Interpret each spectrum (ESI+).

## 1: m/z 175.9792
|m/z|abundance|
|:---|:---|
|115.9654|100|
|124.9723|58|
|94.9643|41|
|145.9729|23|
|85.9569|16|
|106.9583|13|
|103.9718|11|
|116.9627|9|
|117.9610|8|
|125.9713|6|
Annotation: Likely inorganic or metal-containing ion. RT 2.5 min.

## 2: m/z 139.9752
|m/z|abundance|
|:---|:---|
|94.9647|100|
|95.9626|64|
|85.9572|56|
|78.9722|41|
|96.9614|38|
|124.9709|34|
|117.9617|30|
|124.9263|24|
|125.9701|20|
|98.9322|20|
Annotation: Likely inorganic or metal-containing ion. RT 2.6 min.

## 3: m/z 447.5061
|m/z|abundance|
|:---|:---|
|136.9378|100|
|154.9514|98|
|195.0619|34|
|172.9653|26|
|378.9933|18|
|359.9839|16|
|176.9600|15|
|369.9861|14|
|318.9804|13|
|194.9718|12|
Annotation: Likely inorganic or metal-containing ion. RT 3.0 min.

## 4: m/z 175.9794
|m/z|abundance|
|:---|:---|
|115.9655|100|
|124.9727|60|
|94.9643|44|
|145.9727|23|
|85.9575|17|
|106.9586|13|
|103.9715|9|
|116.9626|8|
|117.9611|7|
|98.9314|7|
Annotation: Likely inorganic or metal-containing ion. RT 3.3 min.

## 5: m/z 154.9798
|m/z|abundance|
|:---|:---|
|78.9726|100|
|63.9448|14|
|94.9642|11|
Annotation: Likely inorganic or metal-containing ion. RT 3.4 min.

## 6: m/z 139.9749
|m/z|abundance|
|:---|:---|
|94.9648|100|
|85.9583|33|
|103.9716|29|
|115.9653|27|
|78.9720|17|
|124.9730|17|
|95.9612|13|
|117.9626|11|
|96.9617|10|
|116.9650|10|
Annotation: Likely inorganic or metal-containing ion. RT 3.8 min.

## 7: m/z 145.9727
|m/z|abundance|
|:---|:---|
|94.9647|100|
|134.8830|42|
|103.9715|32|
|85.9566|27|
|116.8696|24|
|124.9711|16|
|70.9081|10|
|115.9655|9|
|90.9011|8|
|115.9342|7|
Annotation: Likely inorganic or metal-containing ion. RT 3.8 min.

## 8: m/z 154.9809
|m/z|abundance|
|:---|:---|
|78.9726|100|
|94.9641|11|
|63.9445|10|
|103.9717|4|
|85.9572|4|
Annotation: Likely inorganic or metal-containing ion. RT 4.0 min.

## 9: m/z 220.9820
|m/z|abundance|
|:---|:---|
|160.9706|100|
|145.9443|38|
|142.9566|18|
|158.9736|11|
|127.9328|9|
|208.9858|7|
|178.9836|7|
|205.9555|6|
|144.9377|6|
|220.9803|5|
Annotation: Likely inorganic or metal-containing ion. RT 4.0 min.

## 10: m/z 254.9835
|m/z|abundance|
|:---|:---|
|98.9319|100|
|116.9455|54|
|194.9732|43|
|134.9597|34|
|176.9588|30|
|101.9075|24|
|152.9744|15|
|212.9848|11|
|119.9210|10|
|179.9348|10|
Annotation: Likely inorganic or metal-containing ion. RT 4.1 min.

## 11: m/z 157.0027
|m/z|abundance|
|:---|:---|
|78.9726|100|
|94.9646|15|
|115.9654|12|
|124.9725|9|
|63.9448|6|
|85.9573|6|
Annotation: Likely inorganic or metal-containing ion. RT 4.2 min.

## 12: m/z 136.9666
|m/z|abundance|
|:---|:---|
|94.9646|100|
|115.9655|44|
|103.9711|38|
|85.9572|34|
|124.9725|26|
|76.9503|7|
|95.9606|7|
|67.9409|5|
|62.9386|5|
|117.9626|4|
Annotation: Likely inorganic or metal-containing ion. RT 4.6 min.

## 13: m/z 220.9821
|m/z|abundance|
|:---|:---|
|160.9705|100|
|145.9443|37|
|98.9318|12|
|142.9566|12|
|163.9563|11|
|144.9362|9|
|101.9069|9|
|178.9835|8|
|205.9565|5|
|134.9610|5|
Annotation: Likely inorganic or metal-containing ion. RT 4.7 min.

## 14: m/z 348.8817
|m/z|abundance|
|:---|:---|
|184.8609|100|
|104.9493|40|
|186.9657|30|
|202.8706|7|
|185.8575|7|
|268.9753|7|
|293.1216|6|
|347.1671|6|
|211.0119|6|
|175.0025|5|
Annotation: Likely inorganic or metal-containing ion. RT 9.2 min.

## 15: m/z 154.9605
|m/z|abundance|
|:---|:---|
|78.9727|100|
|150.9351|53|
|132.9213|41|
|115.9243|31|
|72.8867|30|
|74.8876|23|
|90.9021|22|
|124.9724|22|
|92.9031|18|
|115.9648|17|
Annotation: Likely inorganic or metal-containing ion. RT 9.6 min.

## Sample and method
Instrument: impact HD
This injection: run type: blank
Data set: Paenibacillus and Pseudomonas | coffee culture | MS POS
